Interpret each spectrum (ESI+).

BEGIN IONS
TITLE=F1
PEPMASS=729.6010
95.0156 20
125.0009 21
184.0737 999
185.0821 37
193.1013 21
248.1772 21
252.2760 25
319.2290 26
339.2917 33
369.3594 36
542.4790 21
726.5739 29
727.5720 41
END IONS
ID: Probably SM 36:2;O2, C41H81N2O6P, as [M+H]+. Confidence 0.80. Observed at 488 s.
Peak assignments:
  184.0737 C5H15NO4P+

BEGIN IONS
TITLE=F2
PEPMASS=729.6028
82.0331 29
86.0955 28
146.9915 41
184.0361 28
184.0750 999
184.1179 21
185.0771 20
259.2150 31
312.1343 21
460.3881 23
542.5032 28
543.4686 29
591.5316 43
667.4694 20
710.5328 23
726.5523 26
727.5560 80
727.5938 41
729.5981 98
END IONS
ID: Probably SM 36:2;O2, C41H81N2O6P, as [M+H]+. Confidence 0.79. Observed at 491 s.

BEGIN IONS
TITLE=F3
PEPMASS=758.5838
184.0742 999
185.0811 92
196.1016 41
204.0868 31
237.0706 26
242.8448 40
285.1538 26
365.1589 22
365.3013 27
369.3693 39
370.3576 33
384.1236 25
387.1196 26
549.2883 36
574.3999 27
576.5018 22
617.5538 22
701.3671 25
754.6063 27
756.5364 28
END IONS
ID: Probably PC 34:2, C42H80NO8P, as [M+H]+. This scan alone may not settle the call. Confidence 0.76. Observed at 495 s.
Peak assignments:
  184.0742 C5H15NO4P+
  185.0811 C9H13O4+

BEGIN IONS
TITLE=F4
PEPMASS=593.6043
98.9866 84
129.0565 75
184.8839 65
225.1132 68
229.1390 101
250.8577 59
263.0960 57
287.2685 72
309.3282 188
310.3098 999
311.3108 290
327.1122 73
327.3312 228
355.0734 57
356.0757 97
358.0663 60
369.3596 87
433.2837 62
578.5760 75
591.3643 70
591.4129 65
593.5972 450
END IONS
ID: Ion formula probably C38H77N2O2+. This scan alone may not settle the call. Confidence 0.72. Observed at 527 s.
Peak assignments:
  287.2685 C16H35N2O2+
  309.3282 C20H41N2+
  310.3098 C20H40NO+
  593.5972 C38H77N2O2+ (precursor)
Structure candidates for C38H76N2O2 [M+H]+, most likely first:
  CCCCCCCCCCCCCCCCCC(=O)NCCNC(=O)CCCCCCCCCCCCCCCCC 0.24
  CC(C)CCCCCCCCCCCCCCC(=O)NCCNC(=O)CCCCCCCCCCCCCCC(C)C 0.09
  something else 0.67

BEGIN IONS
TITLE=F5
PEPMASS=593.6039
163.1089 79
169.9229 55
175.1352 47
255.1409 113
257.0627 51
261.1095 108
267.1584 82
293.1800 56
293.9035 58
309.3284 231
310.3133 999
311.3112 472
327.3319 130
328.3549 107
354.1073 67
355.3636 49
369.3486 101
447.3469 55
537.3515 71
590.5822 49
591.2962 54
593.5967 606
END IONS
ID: Ion C38H77N2O2+, likely [M+H]+ of C38H76N2O2; structure open. Confidence 0.73. Observed at 530 s.
Peak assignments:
  309.3284 C20H41N2+
  310.3133 C20H40NO+
  369.3486 C22H45N2O2+
  593.5967 C38H77N2O2+ (precursor)
Structure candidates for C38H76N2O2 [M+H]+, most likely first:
  CCCCCCCCCCCCCCCCCC(=O)NCCNC(=O)CCCCCCCCCCCCCCCCC 0.38
  CC(C)CCCCCCCCCCCCCCC(=O)NCCNC(=O)CCCCCCCCCCCCCCC(C)C 0.14
  something else 0.48

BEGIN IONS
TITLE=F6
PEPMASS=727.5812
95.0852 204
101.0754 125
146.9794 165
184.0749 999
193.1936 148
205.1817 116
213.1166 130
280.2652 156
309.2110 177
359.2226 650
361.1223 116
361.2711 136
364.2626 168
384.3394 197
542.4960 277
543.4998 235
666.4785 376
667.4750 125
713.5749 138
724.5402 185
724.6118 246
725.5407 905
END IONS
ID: A weak lead: SM 36:3;O2, C41H79N2O6P, [M+H]+. Observed at 516 s.

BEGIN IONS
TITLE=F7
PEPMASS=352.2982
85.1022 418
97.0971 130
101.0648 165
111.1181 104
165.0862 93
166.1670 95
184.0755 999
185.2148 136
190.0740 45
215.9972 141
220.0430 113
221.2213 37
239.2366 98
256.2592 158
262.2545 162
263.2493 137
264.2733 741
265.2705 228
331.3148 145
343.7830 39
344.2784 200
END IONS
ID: No confident match or formula. Observed at 488 s.

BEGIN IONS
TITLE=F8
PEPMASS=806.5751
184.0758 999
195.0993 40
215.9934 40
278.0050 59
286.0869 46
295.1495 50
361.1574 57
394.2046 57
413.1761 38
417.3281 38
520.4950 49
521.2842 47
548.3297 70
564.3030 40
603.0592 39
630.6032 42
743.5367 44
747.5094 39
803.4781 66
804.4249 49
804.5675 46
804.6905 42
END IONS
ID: Probably PC 38:6, C46H80NO8P, as [M+H]+. Confidence 0.75. Observed at 547 s.
Peak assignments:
  278.0050 C8H9NO8P+
  520.4950 C37H62N+
  630.6032 C45H76N+
  743.5367 C45H76O6P+

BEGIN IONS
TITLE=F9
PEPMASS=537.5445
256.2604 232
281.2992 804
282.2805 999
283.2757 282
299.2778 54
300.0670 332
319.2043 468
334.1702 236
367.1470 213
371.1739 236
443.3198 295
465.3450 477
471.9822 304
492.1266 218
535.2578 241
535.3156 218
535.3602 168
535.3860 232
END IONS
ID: Ion formula probably C34H69N2O2+. This scan alone may not settle the call. Observed at 553 s.

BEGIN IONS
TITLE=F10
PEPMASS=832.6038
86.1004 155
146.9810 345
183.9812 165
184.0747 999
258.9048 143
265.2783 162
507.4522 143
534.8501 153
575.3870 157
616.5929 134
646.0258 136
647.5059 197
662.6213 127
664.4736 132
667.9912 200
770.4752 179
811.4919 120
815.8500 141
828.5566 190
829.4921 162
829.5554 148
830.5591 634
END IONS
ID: Ion formula probably C45H87NO10P+. This scan alone may not settle the call. Observed at 523 s.

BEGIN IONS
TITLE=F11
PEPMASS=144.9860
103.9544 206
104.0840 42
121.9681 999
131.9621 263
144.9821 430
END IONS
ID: Likely inorganic or metal-containing ion. This scan alone may not settle the call. Confidence 0.78. Observed at 532 s.

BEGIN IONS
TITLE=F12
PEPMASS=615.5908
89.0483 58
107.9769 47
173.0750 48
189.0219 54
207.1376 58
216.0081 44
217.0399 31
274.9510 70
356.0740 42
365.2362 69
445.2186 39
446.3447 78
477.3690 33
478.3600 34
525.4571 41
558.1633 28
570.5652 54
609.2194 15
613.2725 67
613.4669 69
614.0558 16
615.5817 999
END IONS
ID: Ion formula probably C38H76N2NaO2+. Another ion of the same compound would help confirm this. Observed at 533 s.

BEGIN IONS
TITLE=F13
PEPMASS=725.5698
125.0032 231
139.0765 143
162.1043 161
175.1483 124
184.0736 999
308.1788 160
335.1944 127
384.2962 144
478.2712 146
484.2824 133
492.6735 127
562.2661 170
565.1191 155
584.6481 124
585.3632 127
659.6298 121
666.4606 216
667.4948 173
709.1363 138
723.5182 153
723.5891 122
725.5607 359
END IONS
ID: Probably SM 36:4;O2, C41H77N2O6P, as [M+H]+. This scan alone may not settle the call. Confidence 0.70. Observed at 484 s.
Peak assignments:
  139.0765 C8H11O2+
  175.1483 C13H19+
  184.0736 C5H15NO4P+
  484.2824 C25H43NO6P+
  725.5607 C41H78N2O6P+ (precursor)

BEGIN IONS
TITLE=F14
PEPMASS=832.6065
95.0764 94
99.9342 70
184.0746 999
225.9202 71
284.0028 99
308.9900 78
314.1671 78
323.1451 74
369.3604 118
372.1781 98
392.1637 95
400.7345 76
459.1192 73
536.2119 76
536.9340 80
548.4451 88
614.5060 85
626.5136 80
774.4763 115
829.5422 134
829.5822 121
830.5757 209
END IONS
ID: A weak lead: PS 39:1, C45H86NO10P, [M+H]+. This scan alone may not settle the call. Confidence 0.67. Observed at 509 s.
Peak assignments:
  548.4451 C30H63NO5P+
  626.5136 C33H73NO7P+

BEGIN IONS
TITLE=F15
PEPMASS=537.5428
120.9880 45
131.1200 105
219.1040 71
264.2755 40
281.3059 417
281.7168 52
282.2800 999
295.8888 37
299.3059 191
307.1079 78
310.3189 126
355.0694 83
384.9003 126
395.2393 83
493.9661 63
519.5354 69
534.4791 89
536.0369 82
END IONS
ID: Tentatively N-[2-(hexadecanoylamino)ethyl]hexadecanamide, CCCCCCCCCCCCCCCC(=O)NCCNC(=O)CCCCCCCCCCCCCCC or a related isomer (C34H68N2O2, [M+H]+). Class: Fatty Acyls. This scan alone may not settle the call. Confidence 0.53. Observed at 507 s.
Peak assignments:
  131.1200 C6H15N2O+
  282.2800 C18H36NO+
  299.3059 C18H39N2O+
Structure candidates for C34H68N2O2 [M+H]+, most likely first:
  N-[2-(hexadecanoylamino)ethyl]hexadecanamide, CCCCCCCCCCCCCCCC(=O)NCCNC(=O)CCCCCCCCCCCCCCC 0.53
  something else 0.47

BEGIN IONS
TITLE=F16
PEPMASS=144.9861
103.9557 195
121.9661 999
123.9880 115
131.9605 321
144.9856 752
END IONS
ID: Likely inorganic or metal-containing ion. This scan alone may not settle the call. Confidence 0.78. Observed at 529 s.

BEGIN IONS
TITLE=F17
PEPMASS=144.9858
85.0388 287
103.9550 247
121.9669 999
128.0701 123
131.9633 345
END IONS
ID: Ion formula probably C5H2N2NaS+. This scan alone may not settle the call. Much of the strong signal is not assigned to this ion. Observed at 535 s.

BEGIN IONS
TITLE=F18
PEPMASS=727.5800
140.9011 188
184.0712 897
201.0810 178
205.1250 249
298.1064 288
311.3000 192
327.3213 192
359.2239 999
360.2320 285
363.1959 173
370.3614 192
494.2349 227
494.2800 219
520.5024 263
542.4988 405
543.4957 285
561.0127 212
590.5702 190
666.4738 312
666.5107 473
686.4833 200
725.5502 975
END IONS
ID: Ion formula probably C41H80N2O6P+. Observed at 530 s.

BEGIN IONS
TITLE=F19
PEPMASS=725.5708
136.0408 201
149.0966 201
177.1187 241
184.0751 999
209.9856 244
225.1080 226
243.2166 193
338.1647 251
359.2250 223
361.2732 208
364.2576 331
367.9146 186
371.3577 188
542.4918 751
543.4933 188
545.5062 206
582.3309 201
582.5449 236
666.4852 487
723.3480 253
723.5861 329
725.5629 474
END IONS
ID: Probably SM 36:4;O2, C41H77N2O6P, as [M+H]+. This scan alone may not settle the call. Confidence 0.70. Observed at 489 s.
Peak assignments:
  136.0408 C7H6NO2+
  149.0966 C10H13O+
  666.4852 C38H69NO6P+
  725.5629 C41H78N2O6P+ (precursor)

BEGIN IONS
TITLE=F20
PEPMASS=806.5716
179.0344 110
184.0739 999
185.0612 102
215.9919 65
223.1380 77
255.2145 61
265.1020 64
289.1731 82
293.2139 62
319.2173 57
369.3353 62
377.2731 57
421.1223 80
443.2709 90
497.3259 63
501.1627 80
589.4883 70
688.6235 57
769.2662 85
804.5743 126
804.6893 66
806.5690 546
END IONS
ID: Ion C46H81NO8P+, likely [M+H]+ of C46H80NO8P; structure open. Class: Glycerophospholipids. Confidence 0.75. Observed at 550 s.
Peak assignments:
  179.0344 C9H7O4+
  184.0739 C5H15NO4P+
  185.0612 C12H9O2+
  255.2145 C19H27+
  293.2139 C18H29O3+
  369.3353 C23H45O3+
  589.4883 C37H65O5+
  806.5690 C46H81NO8P+ (precursor)

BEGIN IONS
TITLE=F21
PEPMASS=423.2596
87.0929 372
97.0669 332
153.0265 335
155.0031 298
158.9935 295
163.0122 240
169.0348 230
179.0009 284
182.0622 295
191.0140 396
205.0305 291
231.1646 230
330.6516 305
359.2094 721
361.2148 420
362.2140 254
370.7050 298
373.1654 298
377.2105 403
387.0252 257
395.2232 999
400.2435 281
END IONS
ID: No annotation. Observed at 478 s.

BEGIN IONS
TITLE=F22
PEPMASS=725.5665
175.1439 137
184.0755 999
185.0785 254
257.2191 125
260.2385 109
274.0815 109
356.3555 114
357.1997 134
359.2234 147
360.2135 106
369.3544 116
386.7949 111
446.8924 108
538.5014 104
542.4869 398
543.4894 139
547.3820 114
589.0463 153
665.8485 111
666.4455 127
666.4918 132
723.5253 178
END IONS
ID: Probably SM 36:4;O2, C41H77N2O6P, as [M+H]+. Confidence 0.75. Observed at 488 s.
Peak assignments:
  175.1439 C8H19N2O2+
  260.2385 C18H30N+
  356.3555 C22H46NO2+
  369.3544 C27H45+
  538.5014 C37H64NO+
  666.4918 C38H69NO6P+

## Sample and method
Species: Homo sapiens
MS platform: maXis
Study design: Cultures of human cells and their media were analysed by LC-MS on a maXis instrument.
Preparation in this study: Extraction followed a lab SOP for saliva extraction; LC-MS/MS on a maXis instrument.
Sample: method: maXis; material: cell culture
Project: Human cell cultures
